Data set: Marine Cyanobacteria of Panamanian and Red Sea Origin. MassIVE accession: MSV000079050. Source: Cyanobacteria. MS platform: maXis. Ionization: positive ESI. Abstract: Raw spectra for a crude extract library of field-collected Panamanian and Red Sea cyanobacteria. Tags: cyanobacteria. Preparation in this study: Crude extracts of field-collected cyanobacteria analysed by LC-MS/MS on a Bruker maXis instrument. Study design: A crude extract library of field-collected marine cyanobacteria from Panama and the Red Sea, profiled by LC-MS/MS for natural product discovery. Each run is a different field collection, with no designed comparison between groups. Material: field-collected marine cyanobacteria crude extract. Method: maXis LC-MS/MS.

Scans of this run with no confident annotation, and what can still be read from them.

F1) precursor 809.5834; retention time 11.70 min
[146.118, 9] [C7H16NO2+];[157.143, 7];[163.149, 5] [C12H19+];[184.073, 52] [C5H15NO4P+];
[185.074, 8];[201.104, 7];[252.118, 7];[253.196, 5];
[264.267, 13] [C18H34N+];[291.190, 5];[331.175, 6];[382.192, 7];
[410.179, 7];[425.353, 5];[426.366, 6];[447.349, 5];
[456.287, 5] [C24H43NO5P+];[528.490, 7];[546.523, 11];[668.572, 7] [C40H79NO4P+];
[749.565, 5];[788.530, 7];[805.539, 10];[805.624, 7];
[806.505, 10];[806.572, 12];[807.574, 19];[809.573, 100] [precursor]
Call: Tentative composition C45H82N2O8P+. Estimated probability 0.58.

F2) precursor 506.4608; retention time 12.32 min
[133.103, 5] [C10H13+];[135.117, 5] [C10H15+];[137.131, 6] [C10H17+];[153.066, 4];
[209.064, 4];[226.214, 5] [C14H28NO+];[236.240, 9] [C16H30N+];[237.241, 5];
[245.227, 6] [C18H29+];[250.251, 19] [C17H32N+];[262.253, 83] [C18H32N+];[263.257, 21];
[264.264, 9];[280.258, 12];[281.264, 7];[458.432, 12] [C31H56NO+];
[460.436, 8];[467.333, 7];[470.435, 31] [C32H56NO+];[471.440, 8];
[472.445, 5];[488.448, 100] [C32H58NO2+];[489.447, 42];[490.453, 22];
[491.466, 7];[503.332, 5];[503.427, 15];[504.432, 11]
Call: A weak lead: Cer 32:3;O2, C32H59NO3, [M+H]+. Estimated probability 0.59.

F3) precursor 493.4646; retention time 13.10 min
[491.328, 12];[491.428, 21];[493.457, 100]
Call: Tentative composition C32H61O3+. Another ion of the same compound would help confirm this.
